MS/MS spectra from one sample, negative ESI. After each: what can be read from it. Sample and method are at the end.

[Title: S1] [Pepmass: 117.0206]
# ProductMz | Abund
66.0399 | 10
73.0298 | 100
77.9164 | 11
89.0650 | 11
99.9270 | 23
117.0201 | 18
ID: Mass differences fit CO2 to 73.0298. By mass alone: 73.0298 C3H5O2-. RT = 1269 s CE 53.

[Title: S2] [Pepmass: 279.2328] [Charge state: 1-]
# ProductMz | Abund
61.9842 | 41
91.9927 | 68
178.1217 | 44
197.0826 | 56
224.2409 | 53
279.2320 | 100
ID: Composition C18H31O2-; not identified further. Some main peaks are unassigned, so the spectrum may be mixed. RT = 1044 s CE 53.

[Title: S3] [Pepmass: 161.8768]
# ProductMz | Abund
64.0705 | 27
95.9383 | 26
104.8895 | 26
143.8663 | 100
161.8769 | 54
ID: Likely inorganic or metal-containing ion. RT = 1209 s CE 53.

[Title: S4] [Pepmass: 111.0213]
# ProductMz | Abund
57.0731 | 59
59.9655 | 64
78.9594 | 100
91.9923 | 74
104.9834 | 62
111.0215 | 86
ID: Likely inorganic or metal-containing ion. RT = 1280 s CE 53.

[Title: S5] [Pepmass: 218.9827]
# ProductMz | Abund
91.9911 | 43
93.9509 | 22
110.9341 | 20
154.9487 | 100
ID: Likely inorganic or metal-containing ion. RT = 1235 s CE 53.

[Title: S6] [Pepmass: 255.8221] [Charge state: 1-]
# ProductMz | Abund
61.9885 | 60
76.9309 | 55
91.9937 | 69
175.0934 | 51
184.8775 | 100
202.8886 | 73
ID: Likely inorganic or metal-containing ion. A better scan would help confirm this. RT = 1057 s CE 53.

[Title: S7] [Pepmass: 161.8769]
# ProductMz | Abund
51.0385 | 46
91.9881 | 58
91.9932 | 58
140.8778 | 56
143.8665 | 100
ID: Likely inorganic or metal-containing ion. RT = 1099 s CE 53.

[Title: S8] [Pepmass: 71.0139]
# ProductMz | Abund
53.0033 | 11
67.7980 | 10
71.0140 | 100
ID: Ion C3H3O2-, likely [M-H]- of C3H4O2; structure open. A better scan would help confirm this. RT = 1263 s CE 53.
Chance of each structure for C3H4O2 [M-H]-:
Acrylic acid, C=CC(=O)O 0.26
Malondialdehyde, O=CCC=O 0.05
2-Hydroxyprop-2-enal, C=C(O)C=O 0.03
none of these 0.66
Fragment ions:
53.0033 = C3HO-
71.0140 = C3H3O2- precursor

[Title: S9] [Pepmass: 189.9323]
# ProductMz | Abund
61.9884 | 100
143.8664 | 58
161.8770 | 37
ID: Likely inorganic or metal-containing ion. The spectrum may be mixed. RT = 1212 s CE 53.

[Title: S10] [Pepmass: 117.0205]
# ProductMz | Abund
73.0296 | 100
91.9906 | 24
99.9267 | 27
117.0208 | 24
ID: Ion formula probably C5HN4-. Another ion of the same compound would help confirm this. RT = 1244 s CE 53.

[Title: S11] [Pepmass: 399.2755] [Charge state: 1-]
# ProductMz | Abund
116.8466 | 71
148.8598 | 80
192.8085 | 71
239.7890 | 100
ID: Ion formula probably C22H39O6-. Some main peaks are unassigned, so the spectrum may be mixed. RT = 1086 s CE 53.

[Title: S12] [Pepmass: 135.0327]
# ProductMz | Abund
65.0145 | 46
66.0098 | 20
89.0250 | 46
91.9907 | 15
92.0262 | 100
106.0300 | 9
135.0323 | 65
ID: Mass differences fit HNCO to 92.0262. RT = 1189 s CE 53.

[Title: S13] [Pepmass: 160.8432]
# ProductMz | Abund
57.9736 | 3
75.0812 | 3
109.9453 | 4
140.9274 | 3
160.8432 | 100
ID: Likely inorganic or metal-containing ion. RT = 1050 s CE 53.

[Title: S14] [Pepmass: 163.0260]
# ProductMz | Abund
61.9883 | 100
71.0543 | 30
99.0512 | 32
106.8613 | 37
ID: Ion formula probably C6H3N4O2-. The spectrum may be mixed. RT = 1051 s CE 53.

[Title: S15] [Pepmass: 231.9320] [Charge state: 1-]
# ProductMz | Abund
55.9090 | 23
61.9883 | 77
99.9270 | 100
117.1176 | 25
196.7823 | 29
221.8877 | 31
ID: Likely inorganic or metal-containing ion. RT = 1099 s CE 53.

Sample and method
Species: Mus musculus
Acquired on: Thermo Q Exactive Orbitrap
Material: duodenum intestinal content
Treatment: vehicle (saline)
Time: 4 h after injection
Sample: treatment group: Vehicle; chromatography: HILIC; Merck SeQuant ZIC-HILIC (150 x 2.1 mm, 5 µm); sample source: Intestinal content
Title: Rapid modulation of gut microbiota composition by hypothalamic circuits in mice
